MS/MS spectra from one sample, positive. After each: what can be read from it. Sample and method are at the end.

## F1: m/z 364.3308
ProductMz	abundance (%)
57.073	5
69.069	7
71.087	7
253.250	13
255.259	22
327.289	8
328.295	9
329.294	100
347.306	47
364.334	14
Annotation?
Neutral losses: NH3 to 347.306, H2O + NH3 to 329.294. Candidate ion formulas, none certain: C22H42N3O+, score 0.90. Top candidate: [M+H]+ of C22H41N3O. Under C22H42N3O+: peaks explained: 347.306 C22H39N2O+, 329.294 C22H37N2+, 253.250 C17H33O+, 71.087 C5H11+, 69.069 C5H9+. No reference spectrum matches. Retention time: 3.2 min.

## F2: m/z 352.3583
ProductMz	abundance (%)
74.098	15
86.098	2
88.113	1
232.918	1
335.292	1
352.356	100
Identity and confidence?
Candidate ion formulas, none certain: C23H46NO+, score 0.74. Top candidate: [M+H]+ of C23H45NO. Under C23H46NO+: peaks explained: 88.113 C5H14N+, 86.098 C5H12N+, 74.098 C4H12N+. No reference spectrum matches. Retention time: 5.2 min.

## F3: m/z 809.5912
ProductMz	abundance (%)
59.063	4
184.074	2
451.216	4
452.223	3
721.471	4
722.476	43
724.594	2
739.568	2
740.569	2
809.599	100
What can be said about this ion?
Tentative composition C42H86N2O10P+. This ion alone may not settle the call. Retention time: 6.4 min.

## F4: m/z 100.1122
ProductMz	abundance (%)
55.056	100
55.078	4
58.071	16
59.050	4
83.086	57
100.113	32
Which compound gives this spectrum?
Ion formula C6H14N+; adduct and structure open. Some main peaks are unassigned, so the spectrum may be mixed. Retention time: 6.9 min.

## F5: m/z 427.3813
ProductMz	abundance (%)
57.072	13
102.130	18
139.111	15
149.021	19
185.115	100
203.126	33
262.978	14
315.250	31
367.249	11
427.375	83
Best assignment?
Likely formula C26H50O4 ([M+H]+, ion C26H51O4+). Class: Fatty Acyls. Estimated probability 0.94. Retention time: 7.8 min.
Peaks:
427.375 precursor
315.250 C18H35O4+
203.126 C10H19O4+
185.115 C10H17O3+
139.111 C9H15O+
Candidates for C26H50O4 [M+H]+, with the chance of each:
bis (2ethylhexyl) sebacate, CCCCC(CC)COC(=O)CCCCCCCCC(=O)OCC(CC)CCCC, p=7%
Dioctyl sebacate, CCCCCCCCOC(=O)CCCCCCCCC(=O)OCCCCCCCC, p=6%
not listed, p=87%

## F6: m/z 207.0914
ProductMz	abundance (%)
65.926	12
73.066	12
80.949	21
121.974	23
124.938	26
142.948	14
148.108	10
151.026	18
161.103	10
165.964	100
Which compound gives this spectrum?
Reads as calcium adduct ion (CaC8H18NONa+). Estimated probability 0.67. Retention time: 9.6 min.

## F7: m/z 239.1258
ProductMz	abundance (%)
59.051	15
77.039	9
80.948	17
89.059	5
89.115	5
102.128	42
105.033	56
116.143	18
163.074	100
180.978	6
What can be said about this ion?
Low-mass fragments fit 102.128 C6H16N+, 89.059 C4H9O2+, 77.039 C6H5+. Formula: undetermined. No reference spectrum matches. Retention time: 11.7 min.

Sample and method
Run type: standard
Material: lipid standards
Project: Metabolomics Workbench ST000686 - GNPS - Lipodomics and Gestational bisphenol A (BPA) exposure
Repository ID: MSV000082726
